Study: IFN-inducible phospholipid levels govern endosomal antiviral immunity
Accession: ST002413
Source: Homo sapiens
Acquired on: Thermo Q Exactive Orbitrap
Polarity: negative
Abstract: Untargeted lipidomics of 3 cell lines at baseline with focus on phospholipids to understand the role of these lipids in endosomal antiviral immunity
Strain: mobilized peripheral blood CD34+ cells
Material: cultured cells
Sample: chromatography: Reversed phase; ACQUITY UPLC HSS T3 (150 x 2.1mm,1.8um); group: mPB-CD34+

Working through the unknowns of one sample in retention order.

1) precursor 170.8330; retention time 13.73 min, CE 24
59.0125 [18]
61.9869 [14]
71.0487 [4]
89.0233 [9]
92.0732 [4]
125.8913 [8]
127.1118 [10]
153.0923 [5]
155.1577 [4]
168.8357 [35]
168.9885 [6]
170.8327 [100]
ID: No annotation.

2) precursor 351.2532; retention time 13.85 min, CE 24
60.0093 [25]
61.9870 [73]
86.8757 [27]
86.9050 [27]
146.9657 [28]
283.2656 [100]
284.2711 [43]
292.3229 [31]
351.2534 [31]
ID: Ion formula probably C19H36NaO4-. Another ion of the same compound would help confirm this. Some main peaks are unassigned, so the spectrum may be mixed.

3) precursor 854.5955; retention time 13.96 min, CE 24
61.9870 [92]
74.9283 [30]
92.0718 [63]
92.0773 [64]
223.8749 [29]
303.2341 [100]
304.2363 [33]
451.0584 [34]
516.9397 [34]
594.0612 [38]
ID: Composition C47H85NO10P-; not identified further. A better scan would help confirm this. Estimated probability 0.94.
Assigned peaks: 92.0718 C3H10NO2-; 303.2341 C20H31O2-

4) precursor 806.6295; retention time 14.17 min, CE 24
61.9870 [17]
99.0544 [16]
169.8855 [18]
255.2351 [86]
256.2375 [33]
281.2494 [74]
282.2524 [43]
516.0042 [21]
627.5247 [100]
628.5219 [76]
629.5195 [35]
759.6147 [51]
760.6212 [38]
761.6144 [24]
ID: Neutral losses: CH3NO to 761.6144, CH2O2 to 760.6212.

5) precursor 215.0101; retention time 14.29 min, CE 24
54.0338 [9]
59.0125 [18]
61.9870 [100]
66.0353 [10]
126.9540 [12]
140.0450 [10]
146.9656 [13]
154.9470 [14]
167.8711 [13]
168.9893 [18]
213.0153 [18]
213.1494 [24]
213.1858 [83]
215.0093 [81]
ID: Not annotated. The spectrum may be mixed.

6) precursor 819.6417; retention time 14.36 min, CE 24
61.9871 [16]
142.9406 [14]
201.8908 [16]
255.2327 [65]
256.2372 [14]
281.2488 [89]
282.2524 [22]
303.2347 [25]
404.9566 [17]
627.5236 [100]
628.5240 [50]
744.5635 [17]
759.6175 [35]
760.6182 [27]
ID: Neutral losses: C2H4O2 to 759.6175.

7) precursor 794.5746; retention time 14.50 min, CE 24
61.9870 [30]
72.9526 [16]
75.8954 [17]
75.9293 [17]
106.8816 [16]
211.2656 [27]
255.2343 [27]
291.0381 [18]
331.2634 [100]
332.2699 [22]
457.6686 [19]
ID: Composition C45H81NO8P-; not identified further. A better scan would help confirm this. Estimated probability 0.98.
Assigned peaks: 255.2343 C16H31O2-; 331.2634 C22H35O2-

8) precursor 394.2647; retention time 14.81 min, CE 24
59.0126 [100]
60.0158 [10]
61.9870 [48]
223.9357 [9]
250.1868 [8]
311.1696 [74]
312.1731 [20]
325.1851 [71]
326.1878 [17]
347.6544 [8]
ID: Tentative formulas, best first: C19H40NO5S- (36% of fragment height).
